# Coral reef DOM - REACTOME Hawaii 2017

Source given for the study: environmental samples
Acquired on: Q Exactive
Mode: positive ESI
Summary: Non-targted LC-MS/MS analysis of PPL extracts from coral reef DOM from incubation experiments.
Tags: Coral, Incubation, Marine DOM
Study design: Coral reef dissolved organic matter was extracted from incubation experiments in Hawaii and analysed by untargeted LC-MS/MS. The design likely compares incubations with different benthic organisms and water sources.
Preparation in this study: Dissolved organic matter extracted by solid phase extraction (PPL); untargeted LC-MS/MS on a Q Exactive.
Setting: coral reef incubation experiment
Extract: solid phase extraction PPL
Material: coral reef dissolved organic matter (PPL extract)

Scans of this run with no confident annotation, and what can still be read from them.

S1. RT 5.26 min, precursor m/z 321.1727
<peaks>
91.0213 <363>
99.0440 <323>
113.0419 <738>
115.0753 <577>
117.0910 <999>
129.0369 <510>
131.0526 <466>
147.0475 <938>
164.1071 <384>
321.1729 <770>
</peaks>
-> By mass alone: 164.1071 C10H14NO+, 117.0910 C6H13O2+, 115.0753 C6H11O2+, 99.0440 C5H7O2+. Formula: undetermined. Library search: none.

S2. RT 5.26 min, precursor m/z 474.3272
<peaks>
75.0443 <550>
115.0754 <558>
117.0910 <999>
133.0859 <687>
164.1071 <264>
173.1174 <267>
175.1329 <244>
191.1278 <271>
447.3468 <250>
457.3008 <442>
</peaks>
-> By mass alone: 173.1174 C9H17O3+, 133.0859 C6H13O3+, 117.0910 C6H13O2+, 115.0754 C6H11O2+, 75.0443 C3H7O2+. Formula: undetermined. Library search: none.

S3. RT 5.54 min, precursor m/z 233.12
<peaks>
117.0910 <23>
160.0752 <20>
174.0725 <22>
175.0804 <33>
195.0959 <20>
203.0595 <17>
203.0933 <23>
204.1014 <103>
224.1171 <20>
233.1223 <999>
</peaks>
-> By mass alone: 117.0910 C6H13O2+. Formula: undetermined. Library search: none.
